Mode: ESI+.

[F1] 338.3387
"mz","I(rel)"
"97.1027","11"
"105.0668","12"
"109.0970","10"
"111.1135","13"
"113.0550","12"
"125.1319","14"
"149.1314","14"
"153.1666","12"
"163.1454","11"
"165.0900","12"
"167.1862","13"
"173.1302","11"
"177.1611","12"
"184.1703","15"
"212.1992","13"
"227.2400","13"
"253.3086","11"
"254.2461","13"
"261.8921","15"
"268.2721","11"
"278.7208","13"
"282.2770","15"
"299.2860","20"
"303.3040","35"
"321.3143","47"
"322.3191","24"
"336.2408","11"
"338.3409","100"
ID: A weak lead: FA 22:1 amide, C22H43NO, [M+H]+. Retention time: 8.4 min.

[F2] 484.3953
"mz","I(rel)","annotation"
"95.0468","6","C6H7O+"
"95.0829","6",""
"97.0616","5",""
"99.0418","19","C5H7O2+"
"101.0575","9","C5H9O2+"
"105.0683","11","C8H9+"
"113.0571","8",""
"121.0644","7","C8H9O+"
"128.0645","7",""
"129.0524","6","C6H9O3+"
"135.0834","5",""
"147.1132","6",""
"175.0171","5",""
"175.1118","18","C12H15O+"
"176.1147","6",""
"193.1197","43","C12H17O2+"
"194.1264","12",""
"195.1301","8",""
"201.1206","5",""
"211.1316","100","C12H19O3+"
"212.1348","30",""
"213.1305","6",""
"228.1370","7","C15H18NO+"
"229.1682","5",""
"279.2289","7","C18H31O2+"
"441.3007","5",""
"465.3617","8",""
"484.3886","11",""
ID: Tentative composition C28H54NO5+. Confidence 0.69. Retention time: 8.4 min.

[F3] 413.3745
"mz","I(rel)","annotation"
"105.0318","14","C7H5O+"
"105.0682","11","C8H9+"
"107.0817","15",""
"111.1149","17","C8H15+"
"119.0859","12","C9H11+"
"131.0849","12","C10H11+"
"145.0963","12",""
"157.0994","11","C12H13+"
"159.1149","32","C12H15+"
"161.1329","16","C12H17+"
"173.1302","13","C13H17+"
"177.0880","45",""
"177.1287","20",""
"178.0912","10",""
"184.1244","10",""
"231.1688","10",""
"233.2233","8","C17H29+"
"245.1856","10",""
"255.2086","19","C19H27+"
"273.0302","9",""
"273.1648","15",""
"297.2607","11",""
"395.3664","99","C29H47+ (H2O lost)"
"396.3660","38",""
"396.4155","10",""
"397.3740","10",""
"411.3605","22",""
"413.3727","100","C29H49O+ (precursor)"
ID: Tentative composition C29H49O+. Confidence 0.54. Retention time: 8.5 min.

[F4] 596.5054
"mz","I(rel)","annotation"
"111.0431","7","C6H7O2+"
"131.0881","5",""
"133.0847","17",""
"177.0916","13","C11H13O2+"
"177.1098","35",""
"199.1337","6",""
"221.1375","13",""
"253.2857","8","C18H37+"
"273.1678","12","C14H25O5+"
"309.1879","10","C14H29O7+"
"327.1988","14","C14H31O8+"
"328.1992","10",""
"341.3438","8",""
"342.3405","5",""
"377.1916","9",""
"378.1990","5",""
"385.3683","10",""
"386.3656","7",""
"401.2163","8",""
"423.3565","6",""
"491.4285","8","C28H59O6+"
"562.5163","5",""
"579.4824","79","C32H67O8+ (NH3 lost)"
"580.4824","35",""
"581.4873","12",""
"593.4702","8",""
"594.5001","8",""
"596.5084","100","C32H70NO8+ (precursor)"
ID: Likely formula C32H66O8 ([M+NH4]+, ion C32H70NO8+). Class: Organooxygen compounds. A better scan would help confirm this. Confidence 0.90. Retention time: 8.6 min.
Structure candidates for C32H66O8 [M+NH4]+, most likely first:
- CCCCCCCCCCCCCCCCCCOCCOCCOCCOCCOCCOCCOCCO: 0.42
- something else: 0.58

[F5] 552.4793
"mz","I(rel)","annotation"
"91.0521","5","C7H7+"
"133.0831","7",""
"177.1132","21",""
"178.1150","5",""
"183.1060","6",""
"195.1236","7",""
"208.0419","7",""
"208.1050","6",""
"209.1145","11","C12H17O3+"
"221.1352","16","C10H21O5+"
"241.2077","7",""
"245.0829","6",""
"253.2902","5","C18H37+"
"283.1732","19","C12H27O7+"
"284.1774","11",""
"298.3184","7",""
"328.1884","7",""
"341.3422","13",""
"385.3582","6",""
"400.2964","6",""
"525.1335","6",""
"527.9667","6",""
"534.4864","11",""
"535.4548","100","C30H63O7+ (NH3 lost)"
"536.4576","57",""
"537.0184","6",""
"537.4631","8",""
"552.4838","42","C30H66NO7+ (precursor)"
ID: Ion formula C30H66NO7+; adduct and structure open. A better scan would help confirm this. Confidence 0.93. Retention time: 8.6 min.

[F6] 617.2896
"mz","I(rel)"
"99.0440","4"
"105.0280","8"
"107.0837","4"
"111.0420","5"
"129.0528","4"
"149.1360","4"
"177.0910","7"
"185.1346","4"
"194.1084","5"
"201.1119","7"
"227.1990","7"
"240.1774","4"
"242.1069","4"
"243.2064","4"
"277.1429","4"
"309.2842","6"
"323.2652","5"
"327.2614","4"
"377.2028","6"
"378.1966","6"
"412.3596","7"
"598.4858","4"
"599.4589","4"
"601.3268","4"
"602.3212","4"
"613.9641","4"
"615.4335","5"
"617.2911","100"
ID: Tentative composition C31H46NaO11+. This ion alone may not settle the call. Retention time: 8.7 min.

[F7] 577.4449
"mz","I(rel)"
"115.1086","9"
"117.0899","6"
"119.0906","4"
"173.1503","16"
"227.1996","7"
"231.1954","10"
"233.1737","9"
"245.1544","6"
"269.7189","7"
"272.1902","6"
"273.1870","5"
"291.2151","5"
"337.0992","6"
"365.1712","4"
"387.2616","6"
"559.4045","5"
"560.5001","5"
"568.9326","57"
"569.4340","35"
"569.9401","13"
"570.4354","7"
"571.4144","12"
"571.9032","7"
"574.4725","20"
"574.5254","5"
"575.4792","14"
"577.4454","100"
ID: Tentative composition C35H61O6+. This ion alone may not settle the call. Much of the strong signal is not assigned to this ion. Retention time: 8.7 min.

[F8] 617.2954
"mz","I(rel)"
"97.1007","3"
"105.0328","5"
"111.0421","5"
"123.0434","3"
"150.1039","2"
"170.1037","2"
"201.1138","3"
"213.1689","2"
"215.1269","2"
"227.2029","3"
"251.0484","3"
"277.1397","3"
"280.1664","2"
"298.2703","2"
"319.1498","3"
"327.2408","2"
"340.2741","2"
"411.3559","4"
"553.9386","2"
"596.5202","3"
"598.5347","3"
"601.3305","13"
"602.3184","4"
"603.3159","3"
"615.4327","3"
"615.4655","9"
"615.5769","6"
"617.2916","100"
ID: Tentative composition C31H46NaO11+. This ion alone may not settle the call. Retention time: 8.7 min.

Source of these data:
Sample origin: Homo sapiens
Mass spectrometer: maXis
Study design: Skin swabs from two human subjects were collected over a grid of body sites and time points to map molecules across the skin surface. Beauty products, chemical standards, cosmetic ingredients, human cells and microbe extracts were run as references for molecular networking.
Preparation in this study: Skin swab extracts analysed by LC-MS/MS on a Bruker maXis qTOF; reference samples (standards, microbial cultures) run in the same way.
This injection: material: skin swab
Project: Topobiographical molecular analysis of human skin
